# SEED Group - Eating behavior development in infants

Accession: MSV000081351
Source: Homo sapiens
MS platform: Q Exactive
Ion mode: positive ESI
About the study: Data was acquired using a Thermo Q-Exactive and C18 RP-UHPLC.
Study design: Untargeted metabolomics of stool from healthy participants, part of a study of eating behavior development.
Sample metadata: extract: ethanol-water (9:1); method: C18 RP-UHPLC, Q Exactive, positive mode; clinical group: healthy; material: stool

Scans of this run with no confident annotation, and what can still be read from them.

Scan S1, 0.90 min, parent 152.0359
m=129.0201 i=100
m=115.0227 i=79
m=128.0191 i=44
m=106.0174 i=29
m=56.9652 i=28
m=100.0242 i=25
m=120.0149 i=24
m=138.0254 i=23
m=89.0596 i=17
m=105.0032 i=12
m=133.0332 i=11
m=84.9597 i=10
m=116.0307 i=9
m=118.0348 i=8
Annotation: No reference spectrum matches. Formula: undetermined. Small ions: 89.0596 C4H9O2+.

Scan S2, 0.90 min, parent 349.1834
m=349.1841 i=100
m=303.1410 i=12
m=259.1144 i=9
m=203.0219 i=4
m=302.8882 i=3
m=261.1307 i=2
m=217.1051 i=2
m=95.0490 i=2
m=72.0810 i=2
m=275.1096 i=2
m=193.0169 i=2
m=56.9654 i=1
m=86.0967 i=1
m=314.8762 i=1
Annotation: [M+Na]+ of C14H30O8; probably heptaethylene glycol, OCCOCCOCCOCCOCCOCCOCCO or a near isomer. Another ion of the same compound would help confirm this. (p = 0.72).
Fragment ions: 349.1841: C14H30NaO8+ (precursor); 303.1410: C12H24NaO7+ (loss of C2H6O); 275.1096: C10H20NaO7+ (loss of C4H10O); 261.1307: C10H22NaO6+ (loss of C4H8O2); 259.1144: C10H20NaO6+ (loss of C4H10O2); 217.1051: C8H18NaO5+; 95.0490: C6H7O+

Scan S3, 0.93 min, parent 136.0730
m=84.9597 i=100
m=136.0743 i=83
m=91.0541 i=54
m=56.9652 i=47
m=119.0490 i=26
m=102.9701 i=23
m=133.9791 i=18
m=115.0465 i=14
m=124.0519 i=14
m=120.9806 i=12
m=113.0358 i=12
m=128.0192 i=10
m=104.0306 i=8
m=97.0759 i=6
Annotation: Composition C6H11NNaO+; not identified further. Another ion of the same compound would help confirm this. Much of the strong signal is not assigned to this ion.

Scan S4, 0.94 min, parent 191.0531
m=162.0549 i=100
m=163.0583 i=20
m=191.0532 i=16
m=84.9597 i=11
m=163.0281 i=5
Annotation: Tentatively Kynurenic acid, O=C(O)c1cc(=O)c2ccccc2[nH]1 (C10H7NO3, [M+H]+). What was isolated is the M+1 isotope of that ion. (p = 0.66)

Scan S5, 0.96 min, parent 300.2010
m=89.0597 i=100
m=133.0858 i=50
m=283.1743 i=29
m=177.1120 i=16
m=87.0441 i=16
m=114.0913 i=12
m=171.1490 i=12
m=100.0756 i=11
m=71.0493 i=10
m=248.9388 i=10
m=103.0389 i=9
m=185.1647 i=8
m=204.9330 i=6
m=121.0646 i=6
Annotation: Likely Hexaethylene glycol, OCCOCCOCCOCCOCCOCCO (C12H26O7, [M+NH4]+). (p = 0.88).
Candidates for C12H26O7 [M+NH4]+, with the chance of each: Hexaethylene glycol, OCCOCCOCCOCCOCCOCCO 0.88; none of these 0.12
Fragment ions: 283.1743: C12H27O7+ (loss of NH3); 121.0646: C8H9O+; 103.0389: C4H7O3+; 89.0597: C4H9O2+; 87.0441: C4H7O2+; 71.0493: C4H7O+

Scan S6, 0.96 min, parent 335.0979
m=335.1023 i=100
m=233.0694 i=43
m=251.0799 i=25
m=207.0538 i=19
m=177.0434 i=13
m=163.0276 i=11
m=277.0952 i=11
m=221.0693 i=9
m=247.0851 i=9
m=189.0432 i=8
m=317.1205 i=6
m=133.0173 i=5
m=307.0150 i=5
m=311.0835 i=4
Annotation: Reads as metal adduct ion. (p = 0.61)

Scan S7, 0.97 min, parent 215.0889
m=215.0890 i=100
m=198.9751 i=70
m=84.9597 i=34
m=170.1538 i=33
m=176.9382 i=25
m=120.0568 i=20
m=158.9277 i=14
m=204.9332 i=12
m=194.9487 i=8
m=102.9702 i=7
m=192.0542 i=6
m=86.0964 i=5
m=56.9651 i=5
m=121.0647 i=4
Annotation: Reads as inorganic or metal-containing ion. This scan alone may not settle the call. (p = 0.78)

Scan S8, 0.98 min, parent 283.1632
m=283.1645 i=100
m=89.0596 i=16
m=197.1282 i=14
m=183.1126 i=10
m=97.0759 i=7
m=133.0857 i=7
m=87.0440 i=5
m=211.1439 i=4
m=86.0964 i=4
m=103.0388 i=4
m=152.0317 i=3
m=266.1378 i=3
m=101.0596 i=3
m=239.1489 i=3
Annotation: Best ion formula, uncertain: C14H23N2O4+. Another ion of the same compound would help confirm this. (p = 0.58).
Fragment ions: 283.1645: C14H23N2O4+ (precursor); 266.1378: C14H20NO4+ (loss of NH3); 211.1439: C11H19N2O2+ (loss of C3H4O2); 197.1282: C10H17N2O2+ (loss of C4H6O2); 183.1126: C9H15N2O2+; 103.0388: C4H7O3+; 101.0596: C5H9O2+; 97.0759: C5H9N2+; 87.0440: C4H7O2+; 86.0964: C5H12N+

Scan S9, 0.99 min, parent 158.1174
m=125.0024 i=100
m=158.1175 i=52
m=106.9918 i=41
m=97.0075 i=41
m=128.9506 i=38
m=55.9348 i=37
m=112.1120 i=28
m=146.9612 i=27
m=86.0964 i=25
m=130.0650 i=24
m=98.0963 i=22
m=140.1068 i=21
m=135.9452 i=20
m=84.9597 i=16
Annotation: Best ion formula, uncertain: C8H16NO2+. Much of the strong signal is not assigned to this ion.

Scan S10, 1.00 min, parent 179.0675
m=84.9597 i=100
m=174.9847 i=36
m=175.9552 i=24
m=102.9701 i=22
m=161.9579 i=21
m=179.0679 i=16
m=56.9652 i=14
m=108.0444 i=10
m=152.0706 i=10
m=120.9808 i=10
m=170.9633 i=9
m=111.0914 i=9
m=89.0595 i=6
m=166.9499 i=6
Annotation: Best ion formula, uncertain: C8H12NaO3+. Another ion of the same compound would help confirm this. Much of the strong signal is not assigned to this ion.

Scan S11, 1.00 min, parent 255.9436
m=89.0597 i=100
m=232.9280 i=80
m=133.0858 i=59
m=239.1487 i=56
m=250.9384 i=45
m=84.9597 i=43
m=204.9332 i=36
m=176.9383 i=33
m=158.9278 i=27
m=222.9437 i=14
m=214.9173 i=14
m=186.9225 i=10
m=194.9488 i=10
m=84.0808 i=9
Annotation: Reads as inorganic or metal-containing ion. (p = 0.80)

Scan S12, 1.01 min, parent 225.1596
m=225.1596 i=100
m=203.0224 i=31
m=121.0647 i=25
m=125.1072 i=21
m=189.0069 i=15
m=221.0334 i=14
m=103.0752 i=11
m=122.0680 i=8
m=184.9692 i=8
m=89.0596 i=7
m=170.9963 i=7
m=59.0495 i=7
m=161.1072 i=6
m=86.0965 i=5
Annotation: Composition C12H21N2O2+; not identified further. Another ion of the same compound would help confirm this.

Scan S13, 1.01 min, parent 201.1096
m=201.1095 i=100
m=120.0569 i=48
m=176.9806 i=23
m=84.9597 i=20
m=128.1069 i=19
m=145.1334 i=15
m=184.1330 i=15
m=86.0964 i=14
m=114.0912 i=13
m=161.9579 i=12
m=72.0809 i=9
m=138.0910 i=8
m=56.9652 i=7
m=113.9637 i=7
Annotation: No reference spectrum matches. Formula: undetermined. Small ions: 128.1069 C7H14NO+, 72.0809 C4H10N+.

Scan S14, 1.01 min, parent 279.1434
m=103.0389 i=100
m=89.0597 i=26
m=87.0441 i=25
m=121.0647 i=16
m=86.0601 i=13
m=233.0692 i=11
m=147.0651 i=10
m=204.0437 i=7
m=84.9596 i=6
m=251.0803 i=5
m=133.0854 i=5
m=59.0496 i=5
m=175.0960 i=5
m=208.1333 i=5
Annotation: Best ion formula, uncertain: C12H23O7+. (p = 0.81).
Candidates for C12H22O7 [M+H]+, with the chance of each: 1,4,7,10,13,16-hexaoxacyclooctadecan-2-one, O=C1COCCOCCOCCOCCOCCO1 0.36; C1=COCCOCCOOCCOCCOCCO1 (in silico) 0.03; none of these 0.61
Fragment ions: 175.0960: C8H15O4+; 147.0651: C6H11O4+; 121.0647: C8H9O+; 103.0389: C4H7O3+; 89.0597: C4H9O2+; 87.0441: C4H7O2+; 59.0496: C3H7O+

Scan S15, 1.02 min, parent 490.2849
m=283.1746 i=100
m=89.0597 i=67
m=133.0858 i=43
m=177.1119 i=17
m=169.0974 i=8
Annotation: Best ion formula, uncertain: C20H44NO12+. This spectrum alone may not be enough to confirm it. (p = 0.52).
Fragment ions: 283.1746: C12H27O7+; 177.1119: C8H17O4+; 89.0597: C4H9O2+
